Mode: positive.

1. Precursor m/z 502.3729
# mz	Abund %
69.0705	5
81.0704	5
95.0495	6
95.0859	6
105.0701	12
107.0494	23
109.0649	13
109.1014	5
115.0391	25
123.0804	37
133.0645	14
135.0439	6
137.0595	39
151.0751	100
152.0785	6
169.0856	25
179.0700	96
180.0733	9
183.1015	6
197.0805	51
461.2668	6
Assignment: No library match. No formula scored well. Small ions: 169.0856 C9H13O3+, 151.0751 C9H11O2+, 137.0595 C8H9O2+, 123.0804 C8H11O+, 115.0391 C5H7O3+, 109.1014 C8H13+, 109.0649 C7H9O+, 107.0494 C7H7O+, 105.0701 C8H9+. Elutes at 3569 s.

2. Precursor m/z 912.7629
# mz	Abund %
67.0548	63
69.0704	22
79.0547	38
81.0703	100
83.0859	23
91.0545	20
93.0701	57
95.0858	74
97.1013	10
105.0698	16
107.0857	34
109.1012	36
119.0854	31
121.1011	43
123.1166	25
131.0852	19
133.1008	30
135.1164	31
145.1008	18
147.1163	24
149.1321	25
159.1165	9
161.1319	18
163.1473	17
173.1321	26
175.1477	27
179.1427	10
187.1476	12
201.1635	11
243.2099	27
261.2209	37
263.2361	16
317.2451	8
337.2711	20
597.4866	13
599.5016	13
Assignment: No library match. No formula scored well. Small ions: 173.1321 C13H17+, 161.1319 C12H17+, 159.1165 C12H15+, 149.1321 C11H17+, 147.1163 C11H15+, 145.1008 C11H13+, 135.1164 C10H15+, 133.1008 C10H13+, 131.0852 C10H11+, 123.1166 C9H15+, 119.0854 C9H11+, 109.1012 C8H13+, 107.0857 C8H11+, 105.0698 C8H9+, 97.1013 C7H13+, 95.0858 C7H11+, 93.0701 C7H9+, 91.0545 C7H7+. Possible markers: 91.0545 (benzyl or tropylium). Elutes at 3564 s.

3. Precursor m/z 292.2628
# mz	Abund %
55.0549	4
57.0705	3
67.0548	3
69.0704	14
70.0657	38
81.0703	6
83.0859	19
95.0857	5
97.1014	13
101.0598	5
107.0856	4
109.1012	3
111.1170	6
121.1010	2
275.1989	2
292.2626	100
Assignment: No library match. No formula scored well. Small ions: 111.1170 C8H15+, 109.1012 C8H13+, 107.0856 C8H11+, 97.1014 C7H13+, 95.0857 C7H11+. Elutes at 3564 s.

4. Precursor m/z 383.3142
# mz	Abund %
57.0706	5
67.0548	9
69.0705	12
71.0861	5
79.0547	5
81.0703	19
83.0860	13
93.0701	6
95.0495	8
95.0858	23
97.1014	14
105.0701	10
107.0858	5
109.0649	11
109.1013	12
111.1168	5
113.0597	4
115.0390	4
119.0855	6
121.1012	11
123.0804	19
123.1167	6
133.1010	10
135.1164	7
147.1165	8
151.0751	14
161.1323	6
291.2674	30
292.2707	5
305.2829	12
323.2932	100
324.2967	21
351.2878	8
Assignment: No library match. No formula scored well. Small ions: 161.1323 C12H17+, 151.0751 C9H11O2+, 147.1165 C11H15+, 135.1164 C10H15+, 133.1010 C10H13+, 123.1167 C9H15+, 123.0804 C8H11O+, 119.0855 C9H11+, 109.1013 C8H13+, 109.0649 C7H9O+, 107.0858 C8H11+, 105.0701 C8H9+, 97.1014 C7H13+, 95.0858 C7H11+, 95.0495 C6H7O+, 93.0701 C7H9+. Elutes at 3562 s.

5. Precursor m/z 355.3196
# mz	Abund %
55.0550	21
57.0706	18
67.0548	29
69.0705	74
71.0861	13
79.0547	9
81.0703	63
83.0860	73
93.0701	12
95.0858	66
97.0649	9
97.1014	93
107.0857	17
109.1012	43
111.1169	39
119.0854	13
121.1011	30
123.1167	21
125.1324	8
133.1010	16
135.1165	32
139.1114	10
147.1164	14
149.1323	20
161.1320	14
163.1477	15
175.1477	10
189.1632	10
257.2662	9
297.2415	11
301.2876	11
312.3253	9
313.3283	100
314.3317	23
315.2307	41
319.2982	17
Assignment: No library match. No formula scored well. Small ions: 149.1323 C11H17+, 147.1164 C11H15+, 139.1114 C9H15O+, 135.1165 C10H15+, 133.1010 C10H13+, 125.1324 C9H17+, 123.1167 C9H15+, 119.0854 C9H11+, 111.1169 C8H15+, 109.1012 C8H13+, 107.0857 C8H11+, 97.1014 C7H13+, 97.0649 C6H9O+, 95.0858 C7H11+, 93.0701 C7H9+. Elutes at 3570 s.

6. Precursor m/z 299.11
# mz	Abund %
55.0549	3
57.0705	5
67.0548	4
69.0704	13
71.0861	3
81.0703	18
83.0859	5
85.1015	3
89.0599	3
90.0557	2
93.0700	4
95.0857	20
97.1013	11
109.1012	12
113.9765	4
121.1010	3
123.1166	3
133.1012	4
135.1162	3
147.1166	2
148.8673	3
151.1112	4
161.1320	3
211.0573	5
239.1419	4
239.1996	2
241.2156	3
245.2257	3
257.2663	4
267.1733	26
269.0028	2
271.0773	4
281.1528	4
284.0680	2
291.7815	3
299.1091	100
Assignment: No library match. No formula scored well. Small ions: 161.1320 C12H17+, 147.1166 C11H15+, 135.1162 C10H15+, 133.1012 C10H13+, 109.1012 C8H13+, 97.1013 C7H13+, 95.0857 C7H11+, 93.0700 C7H9+, 89.0599 C4H9O2+, 85.1015 C6H13+. Elutes at 3567 s.

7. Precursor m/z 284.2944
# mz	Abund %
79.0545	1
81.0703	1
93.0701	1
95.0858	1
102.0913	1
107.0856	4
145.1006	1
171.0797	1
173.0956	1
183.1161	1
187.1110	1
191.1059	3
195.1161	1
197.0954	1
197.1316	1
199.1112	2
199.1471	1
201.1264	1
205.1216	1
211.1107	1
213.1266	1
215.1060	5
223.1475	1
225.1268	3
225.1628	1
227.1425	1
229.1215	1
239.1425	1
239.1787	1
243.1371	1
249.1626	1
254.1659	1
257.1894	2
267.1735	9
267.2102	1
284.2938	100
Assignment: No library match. No formula scored well. Small ions: 102.0913 C5H12NO+, 79.0545 C6H7+. Elutes at 3566 s.

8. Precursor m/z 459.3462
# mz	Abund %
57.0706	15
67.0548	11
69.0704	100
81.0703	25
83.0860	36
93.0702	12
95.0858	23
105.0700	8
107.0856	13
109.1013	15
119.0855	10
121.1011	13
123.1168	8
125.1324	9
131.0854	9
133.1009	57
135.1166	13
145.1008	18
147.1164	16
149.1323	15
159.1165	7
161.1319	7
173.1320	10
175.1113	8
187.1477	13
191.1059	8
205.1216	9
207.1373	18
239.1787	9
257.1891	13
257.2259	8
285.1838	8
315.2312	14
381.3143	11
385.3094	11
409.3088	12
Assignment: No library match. No formula scored well. Small ions: 173.1320 C13H17+, 161.1319 C12H17+, 159.1165 C12H15+, 149.1323 C11H17+, 147.1164 C11H15+, 145.1008 C11H13+, 135.1166 C10H15+, 133.1009 C10H13+, 131.0854 C10H11+, 125.1324 C9H17+, 123.1168 C9H15+, 119.0855 C9H11+, 109.1013 C8H13+, 107.0856 C8H11+, 105.0700 C8H9+, 95.0858 C7H11+. Elutes at 3563 s.

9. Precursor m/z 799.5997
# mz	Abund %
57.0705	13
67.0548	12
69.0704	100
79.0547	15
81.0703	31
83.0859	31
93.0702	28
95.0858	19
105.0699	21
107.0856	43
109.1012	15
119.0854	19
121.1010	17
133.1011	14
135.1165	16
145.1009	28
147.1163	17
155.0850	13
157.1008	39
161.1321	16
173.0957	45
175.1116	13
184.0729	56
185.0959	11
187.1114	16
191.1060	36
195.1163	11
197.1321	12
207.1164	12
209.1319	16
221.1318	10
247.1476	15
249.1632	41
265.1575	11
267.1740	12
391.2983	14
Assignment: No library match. No formula scored well. Small ions: 161.1321 C12H17+, 157.1008 C12H13+, 155.0850 C12H11+, 147.1163 C11H15+, 145.1009 C11H13+, 135.1165 C10H15+, 133.1011 C10H13+, 119.0854 C9H11+, 109.1012 C8H13+, 107.0856 C8H11+, 105.0699 C8H9+, 95.0858 C7H11+, 93.0702 C7H9+. Elutes at 3563 s.

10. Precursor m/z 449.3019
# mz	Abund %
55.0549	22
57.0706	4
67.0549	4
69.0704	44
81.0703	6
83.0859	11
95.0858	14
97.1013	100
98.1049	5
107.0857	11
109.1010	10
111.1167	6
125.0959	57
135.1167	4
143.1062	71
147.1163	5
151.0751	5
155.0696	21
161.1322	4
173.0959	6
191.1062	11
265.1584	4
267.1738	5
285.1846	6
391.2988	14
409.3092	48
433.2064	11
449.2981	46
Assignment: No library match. No formula scored well. Small ions: 155.0696 C8H11O3+, 147.1163 C11H15+, 143.1062 C8H15O2+, 125.0959 C8H13O+, 111.1167 C8H15+, 109.1010 C8H13+, 107.0857 C8H11+, 97.1013 C7H13+, 95.0858 C7H11+. Elutes at 3567 s.

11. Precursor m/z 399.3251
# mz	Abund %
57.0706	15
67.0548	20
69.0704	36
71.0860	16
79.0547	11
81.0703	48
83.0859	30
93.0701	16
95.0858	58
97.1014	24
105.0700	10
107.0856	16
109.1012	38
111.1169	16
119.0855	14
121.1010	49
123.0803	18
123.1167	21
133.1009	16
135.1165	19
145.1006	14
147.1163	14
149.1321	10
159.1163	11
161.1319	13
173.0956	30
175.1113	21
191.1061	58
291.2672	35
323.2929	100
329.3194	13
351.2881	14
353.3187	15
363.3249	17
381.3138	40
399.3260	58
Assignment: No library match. No formula scored well. Small ions: 161.1319 C12H17+, 159.1163 C12H15+, 149.1321 C11H17+, 147.1163 C11H15+, 145.1006 C11H13+, 135.1165 C10H15+, 133.1009 C10H13+, 123.1167 C9H15+, 123.0803 C8H11O+, 119.0855 C9H11+, 111.1169 C8H15+, 109.1012 C8H13+, 107.0856 C8H11+, 105.0700 C8H9+, 97.1014 C7H13+, 95.0858 C7H11+, 93.0701 C7H9+. Elutes at 3569 s.

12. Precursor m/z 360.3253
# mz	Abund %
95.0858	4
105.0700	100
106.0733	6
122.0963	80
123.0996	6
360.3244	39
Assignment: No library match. No formula scored well. Small ions: 122.0963 C8H12N+, 105.0700 C8H9+. Elutes at 3568 s.

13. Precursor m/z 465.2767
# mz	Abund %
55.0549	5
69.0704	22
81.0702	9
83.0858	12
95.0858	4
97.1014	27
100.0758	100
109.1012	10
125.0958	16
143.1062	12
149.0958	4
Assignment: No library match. No formula scored well. Small ions: 143.1062 C8H15O2+, 125.0958 C8H13O+, 109.1012 C8H13+, 100.0758 C5H10NO+, 97.1014 C7H13+, 83.0858 C6H11+, 81.0702 C6H9+. Elutes at 3565 s.

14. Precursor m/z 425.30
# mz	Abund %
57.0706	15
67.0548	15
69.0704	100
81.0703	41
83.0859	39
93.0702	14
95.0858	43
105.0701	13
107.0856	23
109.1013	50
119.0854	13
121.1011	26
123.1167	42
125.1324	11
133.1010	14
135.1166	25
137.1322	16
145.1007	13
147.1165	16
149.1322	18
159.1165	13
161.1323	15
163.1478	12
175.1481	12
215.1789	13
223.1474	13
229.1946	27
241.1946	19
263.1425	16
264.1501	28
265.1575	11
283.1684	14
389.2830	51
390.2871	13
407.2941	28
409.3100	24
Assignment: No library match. No formula scored well. Small ions: 163.1478 C12H19+, 161.1323 C12H17+, 159.1165 C12H15+, 149.1322 C11H17+, 147.1165 C11H15+, 145.1007 C11H13+, 137.1322 C10H17+, 135.1166 C10H15+, 133.1010 C10H13+, 125.1324 C9H17+, 123.1167 C9H15+, 119.0854 C9H11+, 109.1013 C8H13+, 107.0856 C8H11+, 105.0701 C8H9+, 95.0858 C7H11+, 93.0702 C7H9+. Elutes at 3568 s.

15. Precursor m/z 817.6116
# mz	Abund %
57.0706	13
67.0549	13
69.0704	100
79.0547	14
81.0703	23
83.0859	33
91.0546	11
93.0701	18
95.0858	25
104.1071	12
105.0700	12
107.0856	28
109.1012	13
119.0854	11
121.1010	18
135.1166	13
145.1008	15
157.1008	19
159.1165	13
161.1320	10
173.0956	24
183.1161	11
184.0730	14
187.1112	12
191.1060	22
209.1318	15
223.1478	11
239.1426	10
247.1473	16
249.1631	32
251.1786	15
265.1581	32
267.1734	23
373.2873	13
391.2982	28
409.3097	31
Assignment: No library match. No formula scored well. Small ions: 173.0956 C12H13O+, 161.1320 C12H17+, 159.1165 C12H15+, 157.1008 C12H13+, 145.1008 C11H13+, 135.1166 C10H15+, 119.0854 C9H11+, 109.1012 C8H13+, 107.0856 C8H11+, 105.0700 C8H9+, 104.1071 C5H14NO+, 95.0858 C7H11+, 93.0701 C7H9+, 91.0546 C7H7+. Elutes at 3564 s.

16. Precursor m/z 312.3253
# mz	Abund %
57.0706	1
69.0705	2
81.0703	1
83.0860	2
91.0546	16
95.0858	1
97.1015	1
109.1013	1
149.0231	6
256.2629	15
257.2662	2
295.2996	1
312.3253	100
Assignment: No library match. No formula scored well. Small ions: 109.1013 C8H13+, 97.1015 C7H13+, 95.0858 C7H11+. Elutes at 3563 s.

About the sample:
Species: Aspergillus wentii
Instrument: Q Exactive
Study: FAC-MS A terreus
Accession: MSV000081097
